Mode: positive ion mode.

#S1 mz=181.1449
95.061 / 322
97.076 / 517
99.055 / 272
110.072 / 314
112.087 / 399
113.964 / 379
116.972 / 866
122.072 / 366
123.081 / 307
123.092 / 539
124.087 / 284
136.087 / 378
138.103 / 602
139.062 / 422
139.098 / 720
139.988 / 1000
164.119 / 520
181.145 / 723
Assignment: Ion formula C9H17N4+; adduct and structure open. This scan alone may not settle the call. Confidence 0.96. Retention time: 553 s.
Peaks: 95.061 C5H7N2+; 97.076 C5H9N2+; 110.072 C5H8N3+; 112.087 C5H10N3+; 122.072 C6H8N3+; 123.092 C7H11N2+; 124.087 C6H10N3+; 136.087 C7H10N3+; 138.103 C7H12N3+; 139.098 C6H11N4+; 164.119 C9H14N3+; 181.145 precursor

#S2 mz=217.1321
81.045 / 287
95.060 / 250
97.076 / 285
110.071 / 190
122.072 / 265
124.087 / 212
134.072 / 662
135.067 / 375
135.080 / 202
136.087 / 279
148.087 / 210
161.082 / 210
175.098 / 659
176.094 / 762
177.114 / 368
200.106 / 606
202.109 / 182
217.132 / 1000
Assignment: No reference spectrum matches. No formula scored well. Precursor loses NH3 to 200.106. By mass alone: 161.082 C8H9N4+, 148.087 C8H10N3+, 97.076 C5H9N2+, 95.060 C5H7N2+, 81.045 C4H5N2+. Retention time: 558 s.

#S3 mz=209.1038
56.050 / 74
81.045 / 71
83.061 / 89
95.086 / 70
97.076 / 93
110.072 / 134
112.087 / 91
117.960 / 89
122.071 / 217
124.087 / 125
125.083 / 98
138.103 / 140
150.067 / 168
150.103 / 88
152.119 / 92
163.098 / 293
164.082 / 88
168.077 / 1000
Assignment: Tentative composition C9H13N4O2+. This scan alone may not settle the call. Confidence 0.86. Retention time: 551 s.
Peaks: 56.050 C3H6N+; 81.045 C4H5N2+; 83.061 C4H7N2+; 95.086 C7H11+; 97.076 C5H9N2+; 110.072 C5H8N3+; 112.087 C5H10N3+; 122.071 C6H8N3+; 124.087 C6H10N3+; 125.083 C5H9N4+; 138.103 C7H12N3+; 150.067 C7H8N3O+; 150.103 C8H12N3+; 163.098 C8H11N4+; 164.082 C8H10N3O+; 168.077 C7H10N3O2+

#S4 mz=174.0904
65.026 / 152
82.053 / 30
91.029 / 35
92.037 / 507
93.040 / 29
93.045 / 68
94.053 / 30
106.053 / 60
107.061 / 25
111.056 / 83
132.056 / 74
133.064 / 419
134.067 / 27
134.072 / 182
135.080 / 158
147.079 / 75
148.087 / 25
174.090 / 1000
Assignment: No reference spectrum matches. No formula scored well. Precursor loses HCN to 147.079. By mass alone: 134.072 C7H8N3+, 132.056 C7H6N3+. Retention time: 559 s.

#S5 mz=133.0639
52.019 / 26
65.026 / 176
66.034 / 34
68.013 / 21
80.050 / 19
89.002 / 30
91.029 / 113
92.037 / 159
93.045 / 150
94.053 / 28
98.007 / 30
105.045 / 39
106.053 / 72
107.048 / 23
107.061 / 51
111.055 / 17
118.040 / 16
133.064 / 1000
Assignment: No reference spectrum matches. No formula scored well. Precursor loses HCN to 106.053. By mass alone: 118.040 C6H4N3+, 105.045 C6H5N2+, 93.045 C5H5N2+, 91.029 C5H3N2+, 66.034 C4H4N+. Retention time: 550 s.

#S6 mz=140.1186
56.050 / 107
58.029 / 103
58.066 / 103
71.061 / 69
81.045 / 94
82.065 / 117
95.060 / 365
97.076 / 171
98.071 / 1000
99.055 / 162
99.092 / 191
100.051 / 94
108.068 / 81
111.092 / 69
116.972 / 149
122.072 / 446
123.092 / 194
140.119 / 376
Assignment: Likely formula C7H13N3 ([M+H]+, ion C7H14N3+). Confidence 0.87. Retention time: 549 s.
Peaks: 56.050 C3H6N+; 58.066 C3H8N+; 71.061 C3H7N2+; 81.045 C4H5N2+; 82.065 C5H8N+; 95.060 C5H7N2+; 97.076 C5H9N2+; 98.071 C4H8N3+; 99.092 C5H11N2+; 111.092 C6H11N2+; 123.092 C7H11N2+; 140.119 precursor

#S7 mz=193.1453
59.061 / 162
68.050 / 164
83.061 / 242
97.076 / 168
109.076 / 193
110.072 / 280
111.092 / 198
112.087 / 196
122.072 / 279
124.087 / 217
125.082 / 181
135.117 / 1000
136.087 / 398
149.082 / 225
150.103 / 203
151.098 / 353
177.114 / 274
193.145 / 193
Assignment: Tentative composition C10H17N4+. This spectrum alone may not be enough to confirm it. Confidence 0.67. Retention time: 548 s.
Peaks: 59.061 C2H7N2+; 68.050 C4H6N+; 83.061 C4H7N2+; 97.076 C5H9N2+; 109.076 C6H9N2+; 110.072 C5H8N3+; 111.092 C6H11N2+; 112.087 C5H10N3+; 122.072 C6H8N3+; 124.087 C6H10N3+; 125.082 C5H9N4+; 136.087 C7H10N3+; 149.082 C7H9N4+; 150.103 C8H12N3+; 151.098 C7H11N4+; 193.145 precursor

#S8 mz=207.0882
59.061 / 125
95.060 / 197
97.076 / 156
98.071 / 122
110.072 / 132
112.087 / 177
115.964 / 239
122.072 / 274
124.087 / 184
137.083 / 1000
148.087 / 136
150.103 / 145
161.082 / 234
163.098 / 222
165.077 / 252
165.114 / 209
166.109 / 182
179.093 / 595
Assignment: Likely formula C9H10N4O2 ([M+H]+, ion C9H11N4O2+). This scan alone may not settle the call. Confidence 0.76. Retention time: 552 s.
Peaks: 59.061 C2H7N2+; 95.060 C5H7N2+; 97.076 C5H9N2+; 98.071 C4H8N3+; 110.072 C5H8N3+; 122.072 C6H8N3+; 124.087 C6H10N3+; 137.083 C6H9N4+; 148.087 C8H10N3+; 161.082 C8H9N4+; 163.098 C8H11N4+; 165.077 C7H9N4O+; 179.093 C8H11N4O+

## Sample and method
MS platform: Q Exactive
Run type: blank
Study: Nicotine Feeding Response Metabolomics
